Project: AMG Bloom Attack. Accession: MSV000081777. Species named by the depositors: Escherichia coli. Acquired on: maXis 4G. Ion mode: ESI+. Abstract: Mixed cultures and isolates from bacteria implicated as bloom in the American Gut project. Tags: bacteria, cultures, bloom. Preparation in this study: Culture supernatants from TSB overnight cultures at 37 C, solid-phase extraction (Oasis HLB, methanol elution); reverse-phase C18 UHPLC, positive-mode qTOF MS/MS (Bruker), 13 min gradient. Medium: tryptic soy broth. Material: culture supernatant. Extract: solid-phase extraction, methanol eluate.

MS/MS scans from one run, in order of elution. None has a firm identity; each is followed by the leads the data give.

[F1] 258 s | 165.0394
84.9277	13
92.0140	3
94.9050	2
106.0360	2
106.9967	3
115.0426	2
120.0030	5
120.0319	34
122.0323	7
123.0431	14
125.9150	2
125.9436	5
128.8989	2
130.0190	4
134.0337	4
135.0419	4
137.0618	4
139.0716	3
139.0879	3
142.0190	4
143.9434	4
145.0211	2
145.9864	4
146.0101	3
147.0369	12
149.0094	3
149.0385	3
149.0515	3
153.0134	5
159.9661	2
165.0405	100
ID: Neutral losses: HNCO to 122.0323.

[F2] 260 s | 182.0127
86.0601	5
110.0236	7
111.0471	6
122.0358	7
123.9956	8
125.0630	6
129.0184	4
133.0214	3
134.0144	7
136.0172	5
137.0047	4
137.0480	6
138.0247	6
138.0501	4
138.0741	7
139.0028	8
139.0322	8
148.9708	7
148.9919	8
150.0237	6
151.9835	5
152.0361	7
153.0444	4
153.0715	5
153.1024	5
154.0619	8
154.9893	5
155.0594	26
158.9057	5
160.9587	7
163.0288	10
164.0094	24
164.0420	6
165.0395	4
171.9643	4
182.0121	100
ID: By mass alone: 110.0236 C5H4NO2+, 86.0601 C4H8NO+.

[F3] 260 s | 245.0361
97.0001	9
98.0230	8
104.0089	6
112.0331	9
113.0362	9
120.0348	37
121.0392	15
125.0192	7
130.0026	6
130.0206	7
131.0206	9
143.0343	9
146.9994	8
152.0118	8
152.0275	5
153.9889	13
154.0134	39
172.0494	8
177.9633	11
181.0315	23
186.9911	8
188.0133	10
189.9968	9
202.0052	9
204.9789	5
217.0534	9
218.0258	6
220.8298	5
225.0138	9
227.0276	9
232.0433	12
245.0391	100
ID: Neutral losses: HCN to 218.0258. By mass alone: 154.0134 C6H4NO4+.

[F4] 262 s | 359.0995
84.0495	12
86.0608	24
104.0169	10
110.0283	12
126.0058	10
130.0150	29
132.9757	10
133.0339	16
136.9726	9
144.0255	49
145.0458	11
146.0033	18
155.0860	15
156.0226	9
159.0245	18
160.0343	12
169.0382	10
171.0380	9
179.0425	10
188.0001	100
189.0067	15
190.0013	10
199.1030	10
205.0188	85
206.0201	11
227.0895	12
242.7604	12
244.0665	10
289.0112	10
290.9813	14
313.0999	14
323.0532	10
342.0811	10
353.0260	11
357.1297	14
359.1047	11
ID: By mass alone: 171.0380 C6H7N2O4+, 86.0608 C4H8NO+.

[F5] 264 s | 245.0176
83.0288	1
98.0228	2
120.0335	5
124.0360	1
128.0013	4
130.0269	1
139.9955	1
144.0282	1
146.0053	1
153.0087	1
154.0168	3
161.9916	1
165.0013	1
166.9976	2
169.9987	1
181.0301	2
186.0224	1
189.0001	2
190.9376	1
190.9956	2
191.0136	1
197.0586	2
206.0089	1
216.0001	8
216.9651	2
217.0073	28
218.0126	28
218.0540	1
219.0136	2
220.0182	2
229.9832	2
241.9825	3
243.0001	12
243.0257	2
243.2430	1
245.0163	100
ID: Reads as metal adduct ion.

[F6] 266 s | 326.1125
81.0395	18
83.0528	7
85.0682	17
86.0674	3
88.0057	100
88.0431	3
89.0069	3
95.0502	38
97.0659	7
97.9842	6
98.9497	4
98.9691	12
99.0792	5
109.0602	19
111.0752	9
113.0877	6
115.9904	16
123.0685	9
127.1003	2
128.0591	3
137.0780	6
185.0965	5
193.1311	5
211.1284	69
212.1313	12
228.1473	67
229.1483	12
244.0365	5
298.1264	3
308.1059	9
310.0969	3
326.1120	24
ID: By mass alone: 97.0659 C6H9O+, 95.0502 C6H7O+. Tentative formulas, best first: C15H18F2N3OS+, score 0.54. The first would be C15H17F2N3OS as [M+H]+.

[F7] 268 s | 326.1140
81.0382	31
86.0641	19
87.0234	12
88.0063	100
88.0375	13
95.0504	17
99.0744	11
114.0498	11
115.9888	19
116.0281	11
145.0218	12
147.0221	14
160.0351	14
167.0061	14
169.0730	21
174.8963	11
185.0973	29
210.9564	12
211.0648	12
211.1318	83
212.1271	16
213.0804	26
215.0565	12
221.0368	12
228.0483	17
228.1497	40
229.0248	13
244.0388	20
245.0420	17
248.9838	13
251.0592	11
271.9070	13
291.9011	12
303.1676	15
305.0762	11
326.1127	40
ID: By mass alone: 95.0504 C6H7O+, 88.0375 C3H6NO2+.

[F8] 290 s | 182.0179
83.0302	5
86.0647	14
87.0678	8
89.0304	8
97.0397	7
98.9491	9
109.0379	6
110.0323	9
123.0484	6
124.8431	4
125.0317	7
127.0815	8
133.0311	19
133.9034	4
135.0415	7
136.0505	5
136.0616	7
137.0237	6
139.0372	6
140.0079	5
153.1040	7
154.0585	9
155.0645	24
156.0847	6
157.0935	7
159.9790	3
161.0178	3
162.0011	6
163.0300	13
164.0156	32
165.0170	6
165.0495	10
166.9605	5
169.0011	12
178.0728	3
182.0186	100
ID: Neutral losses: C2H2O to 140.0079.
